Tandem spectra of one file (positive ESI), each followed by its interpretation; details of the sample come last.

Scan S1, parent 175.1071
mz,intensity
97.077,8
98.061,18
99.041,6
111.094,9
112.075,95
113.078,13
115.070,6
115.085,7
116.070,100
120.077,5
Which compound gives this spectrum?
Best ion formula, uncertain: C7H15N2O3+. This spectrum alone may not be enough to confirm it. (p = 0.73). RT 69 s.

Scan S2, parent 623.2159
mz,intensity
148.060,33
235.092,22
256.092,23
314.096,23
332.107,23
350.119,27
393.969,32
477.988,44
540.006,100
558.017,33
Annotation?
Fragment formulas: 350.119 C12H20N3O9+, 332.107 C12H18N3O8+, 256.092 C10H14N3O5+, 148.060 C5H10NO4+. Best ion formula, uncertain: C22H35N6O15+. (p = 0.51). RT 90 s.

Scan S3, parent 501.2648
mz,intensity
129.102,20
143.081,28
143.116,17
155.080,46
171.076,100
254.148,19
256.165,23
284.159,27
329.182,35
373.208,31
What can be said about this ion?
Low-mass fragments fit 171.076 C7H11N2O3+, 143.081 C6H11N2O2+. RT 216 s.

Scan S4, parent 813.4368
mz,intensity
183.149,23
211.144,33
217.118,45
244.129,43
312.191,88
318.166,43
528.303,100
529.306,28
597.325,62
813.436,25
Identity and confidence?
Fragment formulas: 211.144 C11H19N2O2+, 183.149 C10H19N2O+. Ion C36H61N8O13+, likely [M+H]+ of C36H60N8O13; structure open. (p = 0.81). RT 277 s.

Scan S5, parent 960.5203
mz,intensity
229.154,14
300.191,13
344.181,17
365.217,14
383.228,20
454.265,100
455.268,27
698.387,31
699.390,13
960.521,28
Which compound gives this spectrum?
Ion C49H70N9O11+, likely [M+H]+ of C49H69N9O11; structure open. (p = 0.84). RT 301 s.

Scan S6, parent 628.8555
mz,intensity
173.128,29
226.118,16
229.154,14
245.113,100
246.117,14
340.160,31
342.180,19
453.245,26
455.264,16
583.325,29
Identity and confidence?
Low-mass fragments fit 173.128 C8H17N2O2+. RT 320 s.

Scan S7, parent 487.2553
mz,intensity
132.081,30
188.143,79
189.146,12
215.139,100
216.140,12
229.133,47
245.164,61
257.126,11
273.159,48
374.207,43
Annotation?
Fragments: 374.207 C20H28N3O4+, 273.159 C16H21N2O2+, 245.164 C15H21N2O+, 229.133 C14H17N2O+, 215.139 C10H19N2O3+, 188.143 C13H18N+. Best ion formula, uncertain: C25H35N4O6+. (p = 0.56). RT 358 s.

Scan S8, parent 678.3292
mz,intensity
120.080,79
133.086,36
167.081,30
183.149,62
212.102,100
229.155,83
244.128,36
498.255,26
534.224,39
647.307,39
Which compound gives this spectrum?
Low-mass fragments fit 167.081 C8H11N2O2+, 120.080 C8H10N+. Commonly read as 120.080 (phenylalanine immonium), though other structures fit. RT 362 s.

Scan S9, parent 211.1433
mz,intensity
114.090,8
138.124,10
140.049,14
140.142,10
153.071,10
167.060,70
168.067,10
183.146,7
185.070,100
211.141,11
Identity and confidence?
Best ion formula, uncertain: C11H19N2O2+. This scan alone may not settle the call. Much of the strong signal is not assigned to this ion. RT 402 s.

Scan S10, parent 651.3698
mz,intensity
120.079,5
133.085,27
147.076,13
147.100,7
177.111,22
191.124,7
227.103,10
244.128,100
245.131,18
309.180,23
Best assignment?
Best ion formula, uncertain: C31H51N6O9+. This scan alone may not settle the call. (p = 0.87). RT 404 s.

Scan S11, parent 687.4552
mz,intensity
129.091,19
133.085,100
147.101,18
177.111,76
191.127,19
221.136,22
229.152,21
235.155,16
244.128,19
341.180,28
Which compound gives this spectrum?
Low-mass fragments fit 147.101 C7H15O3+, 133.085 C6H13O3+, 129.091 C7H13O2+. Commonly read as 133.085 (polyethylene glycol unit), though other structures fit. RT 404 s.

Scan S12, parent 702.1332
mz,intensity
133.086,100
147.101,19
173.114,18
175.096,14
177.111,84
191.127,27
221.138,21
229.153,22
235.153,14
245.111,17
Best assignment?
Low-mass fragments fit 133.086 C6H13O3+. Commonly read as 133.086 (polyethylene glycol unit), though other structures fit. RT 404 s.

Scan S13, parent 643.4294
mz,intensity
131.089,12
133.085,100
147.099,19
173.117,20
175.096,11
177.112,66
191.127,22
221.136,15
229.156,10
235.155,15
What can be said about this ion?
Low-mass fragments fit 173.117 C9H17O3+. RT 406 s.

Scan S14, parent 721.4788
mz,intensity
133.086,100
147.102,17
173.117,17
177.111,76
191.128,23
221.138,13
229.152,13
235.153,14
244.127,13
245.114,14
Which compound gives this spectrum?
Low-mass fragments fit 173.117 C9H17O3+, 133.086 C6H13O3+. Commonly read as 133.086 (polyethylene glycol unit), though other structures fit. RT 412 s.

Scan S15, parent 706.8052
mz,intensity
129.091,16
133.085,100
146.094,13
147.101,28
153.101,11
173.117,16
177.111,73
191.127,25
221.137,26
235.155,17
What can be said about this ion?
Low-mass fragments fit 173.117 C9H17O3+, 147.101 C7H15O3+, 129.091 C7H13O2+. RT 412 s.

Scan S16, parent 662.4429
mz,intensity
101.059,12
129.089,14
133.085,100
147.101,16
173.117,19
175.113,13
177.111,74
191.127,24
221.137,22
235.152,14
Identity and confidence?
Low-mass fragments fit 173.117 C9H17O3+, 147.101 C7H15O3+, 133.085 C6H13O3+. Commonly read as 133.085 (polyethylene glycol unit), though other structures fit. RT 414 s.

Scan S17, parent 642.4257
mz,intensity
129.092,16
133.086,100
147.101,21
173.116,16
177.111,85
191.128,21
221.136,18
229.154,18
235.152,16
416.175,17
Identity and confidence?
Low-mass fragments fit 133.086 C6H13O3+. Commonly read as 133.086 (polyethylene glycol unit), though other structures fit. RT 415 s.

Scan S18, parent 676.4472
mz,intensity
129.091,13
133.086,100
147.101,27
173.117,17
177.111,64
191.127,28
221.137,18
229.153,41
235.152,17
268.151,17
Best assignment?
Low-mass fragments fit 173.117 C9H17O3+, 147.101 C7H15O3+, 133.086 C6H13O3+, 129.091 C7H13O2+. Commonly read as 133.086 (polyethylene glycol unit), though other structures fit. RT 422 s.

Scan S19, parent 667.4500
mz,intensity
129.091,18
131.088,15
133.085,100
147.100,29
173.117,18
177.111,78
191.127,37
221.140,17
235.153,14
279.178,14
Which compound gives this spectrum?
Low-mass fragments fit 173.117 C9H17O3+, 129.091 C7H13O2+. RT 424 s.

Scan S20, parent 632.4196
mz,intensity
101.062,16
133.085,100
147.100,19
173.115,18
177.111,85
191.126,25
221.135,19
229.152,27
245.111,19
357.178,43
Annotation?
Fragments: 177.111 C8H17O4+, 147.100 C7H15O3+, 133.085 C6H13O3+. Best ion formula, uncertain: C29H62NO13+. (p = 0.81). RT 425 s.

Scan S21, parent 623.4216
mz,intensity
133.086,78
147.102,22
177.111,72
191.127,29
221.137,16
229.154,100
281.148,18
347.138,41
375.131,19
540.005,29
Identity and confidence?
Low-mass fragments fit 133.086 C6H13O3+. Commonly read as 133.086 (polyethylene glycol unit), though other structures fit. RT 425 s.

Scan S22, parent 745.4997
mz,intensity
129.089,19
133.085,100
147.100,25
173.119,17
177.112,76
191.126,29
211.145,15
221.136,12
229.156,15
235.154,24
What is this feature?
Unknown. RT 427 s.

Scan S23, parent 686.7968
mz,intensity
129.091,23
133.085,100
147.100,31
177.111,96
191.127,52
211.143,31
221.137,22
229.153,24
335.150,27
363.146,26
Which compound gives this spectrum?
Low-mass fragments fit 129.091 C7H13O2+. RT 431 s.

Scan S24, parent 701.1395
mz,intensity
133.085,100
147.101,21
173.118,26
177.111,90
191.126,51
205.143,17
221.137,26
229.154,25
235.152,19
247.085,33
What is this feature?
No annotation. RT 431 s.

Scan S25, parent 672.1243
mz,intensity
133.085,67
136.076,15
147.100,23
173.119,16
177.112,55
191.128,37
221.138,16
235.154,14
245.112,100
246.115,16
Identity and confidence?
Low-mass fragments fit 136.076 C8H10NO+, 133.085 C6H13O3+. Commonly read as 136.076 (tyrosine immonium), 133.085 (polyethylene glycol unit), though other structures fit. RT 433 s.

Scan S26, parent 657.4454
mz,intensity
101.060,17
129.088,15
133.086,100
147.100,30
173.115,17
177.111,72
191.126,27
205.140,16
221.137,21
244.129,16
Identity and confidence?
Low-mass fragments fit 133.086 C6H13O3+, 101.060 C5H9O2+. Commonly read as 133.086 (polyethylene glycol unit), though other structures fit. RT 435 s.

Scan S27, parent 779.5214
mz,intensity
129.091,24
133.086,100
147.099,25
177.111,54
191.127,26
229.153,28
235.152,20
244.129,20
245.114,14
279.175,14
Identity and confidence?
Low-mass fragments fit 133.086 C6H13O3+, 129.091 C7H13O2+. Commonly read as 133.086 (polyethylene glycol unit), though other structures fit. RT 435 s.

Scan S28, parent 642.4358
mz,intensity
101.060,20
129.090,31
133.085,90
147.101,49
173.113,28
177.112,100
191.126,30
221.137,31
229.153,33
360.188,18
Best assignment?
Low-mass fragments fit 129.090 C7H13O2+. RT 435 s.

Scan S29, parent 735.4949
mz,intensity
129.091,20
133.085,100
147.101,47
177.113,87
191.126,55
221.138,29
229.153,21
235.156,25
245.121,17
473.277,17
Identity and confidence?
Low-mass fragments fit 147.101 C7H15O3+, 133.085 C6H13O3+, 129.091 C7H13O2+. Commonly read as 133.085 (polyethylene glycol unit), though other structures fit. RT 436 s.

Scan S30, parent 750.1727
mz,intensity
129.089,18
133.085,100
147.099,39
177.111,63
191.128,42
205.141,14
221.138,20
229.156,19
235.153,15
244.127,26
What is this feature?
No annotation. RT 437 s.

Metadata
Organism: Staphylococcus aureus
Mass spectrometer: maXis
Study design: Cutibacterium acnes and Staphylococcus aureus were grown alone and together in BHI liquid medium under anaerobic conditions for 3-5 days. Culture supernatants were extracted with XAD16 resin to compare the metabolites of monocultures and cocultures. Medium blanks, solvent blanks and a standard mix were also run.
Preparation in this study: Supernatant adsorbed on XAD16 resin (4 h shaking), eluted with methanol, freeze-dried, resuspended; UPLC C18 (Kinetex 50x2.1 mm), maXis Q-TOF, ESI positive.
Sample metadata: medium: BHI liquid medium; treatment: monoculture; strain: JE2; setting: anaerobic culture; method: C18 reversed phase, ESI positive, maXis Q-TOF; material: culture supernatant XAD16 extract
Title: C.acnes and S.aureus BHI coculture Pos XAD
